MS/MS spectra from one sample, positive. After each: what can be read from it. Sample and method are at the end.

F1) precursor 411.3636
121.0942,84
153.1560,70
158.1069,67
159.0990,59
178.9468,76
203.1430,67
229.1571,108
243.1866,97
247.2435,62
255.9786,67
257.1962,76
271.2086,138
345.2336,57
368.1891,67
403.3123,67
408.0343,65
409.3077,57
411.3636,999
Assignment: Tentative composition C29H47O+. A better scan would help confirm this. Retention 315 s.

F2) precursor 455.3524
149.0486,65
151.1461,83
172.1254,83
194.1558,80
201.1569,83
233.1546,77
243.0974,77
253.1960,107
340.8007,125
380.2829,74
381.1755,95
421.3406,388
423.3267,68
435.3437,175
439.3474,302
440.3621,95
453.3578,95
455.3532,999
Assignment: Tentative composition C30H47O3+. Retention 317 s.

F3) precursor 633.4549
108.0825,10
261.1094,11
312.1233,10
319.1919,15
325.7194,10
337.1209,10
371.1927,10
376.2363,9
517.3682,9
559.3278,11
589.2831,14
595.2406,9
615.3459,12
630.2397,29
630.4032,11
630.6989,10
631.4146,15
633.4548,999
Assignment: Tentative composition C32H66NaO10+. Another ion of the same compound would help confirm this. Retention 300 s.

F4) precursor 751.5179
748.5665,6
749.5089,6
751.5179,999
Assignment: The ion is C37H76NaO13+. Another ion of the same compound would help confirm this. Retention 289 s.

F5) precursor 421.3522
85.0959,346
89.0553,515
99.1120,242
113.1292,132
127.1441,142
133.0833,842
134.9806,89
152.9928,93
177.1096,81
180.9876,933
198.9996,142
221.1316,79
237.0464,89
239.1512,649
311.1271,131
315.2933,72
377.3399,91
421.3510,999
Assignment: The ion is C23H49O6+. A better scan would help confirm this. Some main peaks are unassigned, so the spectrum may be mixed. Retention 295 s.

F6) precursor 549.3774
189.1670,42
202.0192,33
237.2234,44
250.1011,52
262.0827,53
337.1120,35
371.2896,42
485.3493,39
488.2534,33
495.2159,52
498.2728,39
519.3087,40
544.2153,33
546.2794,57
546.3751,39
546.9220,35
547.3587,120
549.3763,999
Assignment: Tentative composition C32H53O7+. A better scan would help confirm this. Retention 315 s.

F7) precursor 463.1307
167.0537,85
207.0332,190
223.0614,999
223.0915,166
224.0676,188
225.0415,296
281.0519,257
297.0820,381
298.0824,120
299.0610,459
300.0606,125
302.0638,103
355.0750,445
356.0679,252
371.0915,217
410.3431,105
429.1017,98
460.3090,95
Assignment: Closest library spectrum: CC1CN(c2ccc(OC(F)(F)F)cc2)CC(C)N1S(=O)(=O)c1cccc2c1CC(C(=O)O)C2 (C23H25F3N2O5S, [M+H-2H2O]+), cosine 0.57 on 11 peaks; too weak to name it. Formula: undetermined. Retention 305 s.

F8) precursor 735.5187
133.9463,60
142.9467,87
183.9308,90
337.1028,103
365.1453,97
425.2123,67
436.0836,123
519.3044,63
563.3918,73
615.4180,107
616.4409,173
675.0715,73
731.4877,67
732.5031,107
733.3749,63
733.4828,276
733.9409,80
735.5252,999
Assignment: Tentative composition C37H76NaO12+. Another ion of the same compound would help confirm this. Retention 308 s.

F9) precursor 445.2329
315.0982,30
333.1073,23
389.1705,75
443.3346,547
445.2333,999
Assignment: Tentative composition C20H39NaO7P+. Retention 297 s.

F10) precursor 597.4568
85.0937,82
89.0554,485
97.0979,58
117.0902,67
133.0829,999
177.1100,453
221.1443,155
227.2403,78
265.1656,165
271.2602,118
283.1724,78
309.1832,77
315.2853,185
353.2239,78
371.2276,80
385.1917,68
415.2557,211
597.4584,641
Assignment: Likely formula C31H64O10 ([M+H]+, ion C31H65O10+). Retention 291 s.

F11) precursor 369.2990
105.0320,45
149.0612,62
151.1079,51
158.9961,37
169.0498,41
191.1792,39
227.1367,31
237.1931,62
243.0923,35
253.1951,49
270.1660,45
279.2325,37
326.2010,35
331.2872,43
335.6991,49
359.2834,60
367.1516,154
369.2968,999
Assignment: Tentative composition C22H41O4+. A better scan would help confirm this. Retention 306 s.

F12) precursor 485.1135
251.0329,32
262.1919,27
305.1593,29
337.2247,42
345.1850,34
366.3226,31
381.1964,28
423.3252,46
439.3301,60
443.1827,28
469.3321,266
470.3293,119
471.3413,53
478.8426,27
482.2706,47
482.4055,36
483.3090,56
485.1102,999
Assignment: Tentative composition C23H21F3N2NaO3S+. Another ion of the same compound would help confirm this. Retention 305 s.

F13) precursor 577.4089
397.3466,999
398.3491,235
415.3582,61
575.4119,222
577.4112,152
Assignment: Tentative composition C34H57O7+. A better scan would help confirm this. (p = 0.77). Retention 306 s.
Structure candidates for C34H56O7 [M+H]+, most likely first: CC1CCC2(CC3CC4C5CCC6CC(OC7OC(CO)C(O)C(O)C7O)CCC6(C)C5CCC4(C)C3C2C)OC1 0.16; CC(C)C(C)CCC(C)C1CCC2C3CC=C4CC(OC5OC(CO)C(O)C(O)C5O)CCC4(C)C3C(=O)CC12C 0.10; other 0.74
Annotated peaks: 397.3466 C28H45O+; 415.3582 C28H47O2+; 577.4112 C34H57O7+ (precursor)

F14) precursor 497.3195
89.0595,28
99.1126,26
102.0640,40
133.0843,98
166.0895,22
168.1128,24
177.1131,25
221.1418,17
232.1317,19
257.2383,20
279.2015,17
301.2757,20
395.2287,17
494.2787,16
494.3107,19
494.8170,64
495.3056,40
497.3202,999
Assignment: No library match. Formula: undetermined. Low-mass fragments fit 89.0595 C4H9O2+. Possible markers: 89.0595 (polyethylene glycol unit). Retention 285 s.

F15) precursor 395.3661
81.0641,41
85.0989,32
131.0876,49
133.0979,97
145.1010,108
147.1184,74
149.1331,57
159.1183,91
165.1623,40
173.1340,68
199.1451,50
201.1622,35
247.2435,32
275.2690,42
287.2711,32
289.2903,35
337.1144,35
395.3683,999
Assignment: Tentative composition C29H47+. Retention 314 s.

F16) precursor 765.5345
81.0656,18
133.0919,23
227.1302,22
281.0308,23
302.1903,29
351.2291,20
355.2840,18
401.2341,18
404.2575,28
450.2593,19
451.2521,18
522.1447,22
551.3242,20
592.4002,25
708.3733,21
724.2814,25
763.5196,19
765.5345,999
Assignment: Tentative composition C42H79NaO8P+. Another ion of the same compound would help confirm this. Retention 298 s.

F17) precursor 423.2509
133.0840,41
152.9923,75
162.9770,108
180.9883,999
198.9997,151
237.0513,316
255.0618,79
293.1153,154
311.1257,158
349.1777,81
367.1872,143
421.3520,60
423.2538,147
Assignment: [M+H]+ of C20H39O7P, probably dibutyl 2-dibutoxyphosphorylbutanedioate, CCCCOC(=O)CC(C(=O)OCCCC)P(=O)(OCCCC)OCCCC. (p = 0.76). Retention 295 s.
Structure candidates for C20H39O7P [M+H]+, most likely first: dibutyl 2-dibutoxyphosphorylbutanedioate, CCCCOC(=O)CC(C(=O)OCCCC)P(=O)(OCCCC)OCCCC 0.76; other 0.24
Annotated peaks: 133.0840 C6H13O3+; 162.9770 C4H4O5P+; 180.9883 C4H6O6P+; 237.0513 C8H14O6P+; 255.0618 C8H16O7P+; 293.1153 C12H22O6P+; 311.1257 C12H24O7P+; 349.1777 C16H30O6P+ (loss of C4H10O); 367.1872 C16H32O7P+ (loss of C4H8); 423.2538 C20H40O7P+ (precursor)

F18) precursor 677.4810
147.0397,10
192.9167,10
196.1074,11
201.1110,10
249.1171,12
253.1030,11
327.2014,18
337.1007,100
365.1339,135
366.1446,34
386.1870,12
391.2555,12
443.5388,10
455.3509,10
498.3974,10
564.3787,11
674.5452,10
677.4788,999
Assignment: The ion is C34H70NaO11+. Another ion of the same compound would help confirm this. Retention 299 s.

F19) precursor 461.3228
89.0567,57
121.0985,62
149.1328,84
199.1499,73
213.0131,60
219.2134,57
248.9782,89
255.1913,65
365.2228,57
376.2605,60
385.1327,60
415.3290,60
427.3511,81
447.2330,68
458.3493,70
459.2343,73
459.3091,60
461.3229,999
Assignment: Tentative composition C28H45O5+. A better scan would help confirm this. Retention 316 s.

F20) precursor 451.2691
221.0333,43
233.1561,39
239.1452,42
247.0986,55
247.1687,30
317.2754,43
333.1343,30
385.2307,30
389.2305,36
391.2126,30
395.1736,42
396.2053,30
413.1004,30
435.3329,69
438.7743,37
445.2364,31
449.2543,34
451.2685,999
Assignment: Tentative composition C23H40NaO7+. Another ion of the same compound would help confirm this. Retention 308 s.

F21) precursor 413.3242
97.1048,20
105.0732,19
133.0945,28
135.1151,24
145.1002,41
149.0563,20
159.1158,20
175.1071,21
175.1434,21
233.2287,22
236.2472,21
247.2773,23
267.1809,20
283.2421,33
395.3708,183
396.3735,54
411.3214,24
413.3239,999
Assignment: Tentative composition C22H46NaO5+. Another ion of the same compound would help confirm this. Retention 302 s.

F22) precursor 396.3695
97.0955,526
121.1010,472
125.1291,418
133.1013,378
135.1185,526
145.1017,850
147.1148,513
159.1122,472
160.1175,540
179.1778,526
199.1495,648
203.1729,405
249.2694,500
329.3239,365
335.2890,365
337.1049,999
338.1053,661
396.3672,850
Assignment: Tentative composition C29H47+. What was isolated is the M+1 isotope of that ion. Retention 311 s.

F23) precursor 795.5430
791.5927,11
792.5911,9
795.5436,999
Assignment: Tentative composition C39H80NaO14+. Another ion of the same compound would help confirm this. Retention 289 s.

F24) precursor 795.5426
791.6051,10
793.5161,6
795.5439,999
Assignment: Tentative composition C39H80NaO14+. Another ion of the same compound would help confirm this. Retention 287 s.

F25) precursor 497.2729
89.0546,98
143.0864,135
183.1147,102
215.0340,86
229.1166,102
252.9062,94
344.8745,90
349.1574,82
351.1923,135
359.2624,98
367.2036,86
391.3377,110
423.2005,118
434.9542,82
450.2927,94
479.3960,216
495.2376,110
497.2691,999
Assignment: The ion is C24H42NaO9+. Another ion of the same compound would help confirm this. Retention 304 s.

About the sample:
Organism or sample type: Homo sapiens
MS platform: maXis
Run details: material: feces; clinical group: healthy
Title: DrugMetabolism
MassIVE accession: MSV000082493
